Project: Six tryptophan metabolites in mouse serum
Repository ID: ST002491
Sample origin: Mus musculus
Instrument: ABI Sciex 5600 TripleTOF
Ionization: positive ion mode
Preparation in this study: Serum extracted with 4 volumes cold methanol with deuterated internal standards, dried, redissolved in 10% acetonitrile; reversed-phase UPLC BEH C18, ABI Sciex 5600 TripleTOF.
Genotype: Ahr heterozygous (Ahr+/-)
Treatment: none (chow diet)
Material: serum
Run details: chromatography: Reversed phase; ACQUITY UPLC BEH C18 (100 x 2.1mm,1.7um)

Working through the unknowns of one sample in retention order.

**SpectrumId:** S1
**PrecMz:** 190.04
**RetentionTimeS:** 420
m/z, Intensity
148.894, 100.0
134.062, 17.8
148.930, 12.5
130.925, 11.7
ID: Likely inorganic or metal-containing ion. A better scan would help confirm this.

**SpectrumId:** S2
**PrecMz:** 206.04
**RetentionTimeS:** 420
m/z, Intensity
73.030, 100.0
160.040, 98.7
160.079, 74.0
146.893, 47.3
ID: Likely inorganic or metal-containing ion. A better scan would help confirm this.

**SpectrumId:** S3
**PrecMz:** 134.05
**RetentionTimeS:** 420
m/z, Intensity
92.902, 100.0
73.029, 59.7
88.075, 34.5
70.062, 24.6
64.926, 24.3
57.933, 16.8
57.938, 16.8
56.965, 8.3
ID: Likely inorganic or metal-containing ion. A better scan would help confirm this.

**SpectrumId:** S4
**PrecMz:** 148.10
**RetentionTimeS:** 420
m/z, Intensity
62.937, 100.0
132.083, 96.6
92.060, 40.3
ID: Likely inorganic or metal-containing ion. A better scan would help confirm this.

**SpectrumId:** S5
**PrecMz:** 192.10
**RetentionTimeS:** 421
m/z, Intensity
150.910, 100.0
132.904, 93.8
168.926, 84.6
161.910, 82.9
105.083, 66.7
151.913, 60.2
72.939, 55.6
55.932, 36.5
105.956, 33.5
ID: Likely inorganic or metal-containing ion. A better scan would help confirm this.

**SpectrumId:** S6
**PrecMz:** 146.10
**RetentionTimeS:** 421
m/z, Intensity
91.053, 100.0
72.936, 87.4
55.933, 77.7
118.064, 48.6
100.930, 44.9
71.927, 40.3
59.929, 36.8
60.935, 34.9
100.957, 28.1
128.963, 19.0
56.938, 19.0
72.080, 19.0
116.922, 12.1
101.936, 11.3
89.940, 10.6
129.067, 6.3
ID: Likely inorganic or metal-containing ion.

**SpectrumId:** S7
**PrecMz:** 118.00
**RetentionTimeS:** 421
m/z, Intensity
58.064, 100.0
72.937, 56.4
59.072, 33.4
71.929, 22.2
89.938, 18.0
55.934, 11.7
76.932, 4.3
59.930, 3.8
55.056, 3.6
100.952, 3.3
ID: Likely inorganic or metal-containing ion.

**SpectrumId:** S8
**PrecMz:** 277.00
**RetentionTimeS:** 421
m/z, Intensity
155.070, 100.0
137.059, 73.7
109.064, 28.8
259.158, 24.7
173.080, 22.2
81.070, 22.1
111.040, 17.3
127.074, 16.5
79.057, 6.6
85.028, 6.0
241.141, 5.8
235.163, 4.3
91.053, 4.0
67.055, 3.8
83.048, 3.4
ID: Likely inorganic or metal-containing ion. A better scan would help confirm this.

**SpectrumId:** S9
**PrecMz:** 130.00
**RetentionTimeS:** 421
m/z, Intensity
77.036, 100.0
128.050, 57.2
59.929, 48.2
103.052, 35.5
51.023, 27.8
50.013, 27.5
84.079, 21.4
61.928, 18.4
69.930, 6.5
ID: Likely inorganic or metal-containing ion. A better scan would help confirm this.

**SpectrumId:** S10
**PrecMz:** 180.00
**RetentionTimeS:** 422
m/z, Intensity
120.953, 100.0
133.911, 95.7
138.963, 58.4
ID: Likely inorganic or metal-containing ion. A better scan would help confirm this.

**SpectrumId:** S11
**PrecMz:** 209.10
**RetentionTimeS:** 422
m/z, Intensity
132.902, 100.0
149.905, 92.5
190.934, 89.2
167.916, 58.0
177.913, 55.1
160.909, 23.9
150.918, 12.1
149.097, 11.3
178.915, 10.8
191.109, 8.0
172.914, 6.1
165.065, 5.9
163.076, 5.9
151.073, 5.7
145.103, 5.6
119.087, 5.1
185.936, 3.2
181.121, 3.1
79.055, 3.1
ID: Likely inorganic or metal-containing ion. The spectrum may be mixed.

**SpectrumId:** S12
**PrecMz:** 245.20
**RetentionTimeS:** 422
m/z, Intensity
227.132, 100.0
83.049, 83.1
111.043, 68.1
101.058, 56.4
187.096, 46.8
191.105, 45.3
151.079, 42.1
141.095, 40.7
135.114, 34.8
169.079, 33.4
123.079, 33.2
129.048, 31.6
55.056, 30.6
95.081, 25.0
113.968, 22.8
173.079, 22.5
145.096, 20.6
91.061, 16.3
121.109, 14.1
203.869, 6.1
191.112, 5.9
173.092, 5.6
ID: Likely inorganic or metal-containing ion. A better scan would help confirm this.

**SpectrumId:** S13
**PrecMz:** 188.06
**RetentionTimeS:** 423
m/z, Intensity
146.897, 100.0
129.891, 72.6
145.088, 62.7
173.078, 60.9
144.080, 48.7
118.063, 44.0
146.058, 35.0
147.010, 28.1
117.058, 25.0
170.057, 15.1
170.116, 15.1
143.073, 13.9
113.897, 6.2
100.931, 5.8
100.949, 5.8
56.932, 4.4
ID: Likely inorganic or metal-containing ion. A better scan would help confirm this.

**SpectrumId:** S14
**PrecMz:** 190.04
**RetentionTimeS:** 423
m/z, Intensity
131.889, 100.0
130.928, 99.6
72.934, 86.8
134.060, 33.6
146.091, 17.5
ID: Likely inorganic or metal-containing ion. A better scan would help confirm this.

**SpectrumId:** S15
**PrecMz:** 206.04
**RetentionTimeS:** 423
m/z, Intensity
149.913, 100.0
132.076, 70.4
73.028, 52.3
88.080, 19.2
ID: Likely inorganic or metal-containing ion. A better scan would help confirm this.

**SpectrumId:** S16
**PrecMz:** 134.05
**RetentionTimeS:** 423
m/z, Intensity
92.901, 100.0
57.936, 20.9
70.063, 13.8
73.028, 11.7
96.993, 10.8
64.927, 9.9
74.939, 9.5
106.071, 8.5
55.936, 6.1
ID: Likely inorganic or metal-containing ion. A better scan would help confirm this.

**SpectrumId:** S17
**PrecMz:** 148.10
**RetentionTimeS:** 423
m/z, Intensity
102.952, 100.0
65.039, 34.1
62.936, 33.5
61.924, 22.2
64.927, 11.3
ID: Likely inorganic or metal-containing ion. A better scan would help confirm this.

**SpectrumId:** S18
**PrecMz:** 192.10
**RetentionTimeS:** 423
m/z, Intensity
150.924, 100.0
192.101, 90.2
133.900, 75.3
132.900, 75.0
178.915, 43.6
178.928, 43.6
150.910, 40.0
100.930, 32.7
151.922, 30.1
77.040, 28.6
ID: Likely inorganic or metal-containing ion.

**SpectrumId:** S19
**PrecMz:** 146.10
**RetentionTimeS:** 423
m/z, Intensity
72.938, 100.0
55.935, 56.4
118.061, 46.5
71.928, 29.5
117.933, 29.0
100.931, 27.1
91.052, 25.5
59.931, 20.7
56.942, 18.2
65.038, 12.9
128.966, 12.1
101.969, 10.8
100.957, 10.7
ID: Likely inorganic or metal-containing ion.

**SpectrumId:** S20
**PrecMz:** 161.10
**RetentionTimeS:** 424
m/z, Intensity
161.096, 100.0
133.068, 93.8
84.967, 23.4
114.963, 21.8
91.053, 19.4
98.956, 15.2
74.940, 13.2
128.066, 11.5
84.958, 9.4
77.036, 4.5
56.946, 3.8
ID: Likely inorganic or metal-containing ion. A better scan would help confirm this.

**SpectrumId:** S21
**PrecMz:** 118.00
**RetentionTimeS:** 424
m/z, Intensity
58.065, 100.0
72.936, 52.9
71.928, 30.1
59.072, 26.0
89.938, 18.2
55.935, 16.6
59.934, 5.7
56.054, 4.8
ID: Likely inorganic or metal-containing ion.

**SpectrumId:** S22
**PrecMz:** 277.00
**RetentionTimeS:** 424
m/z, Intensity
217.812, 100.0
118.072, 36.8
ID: Likely inorganic or metal-containing ion. A better scan would help confirm this.
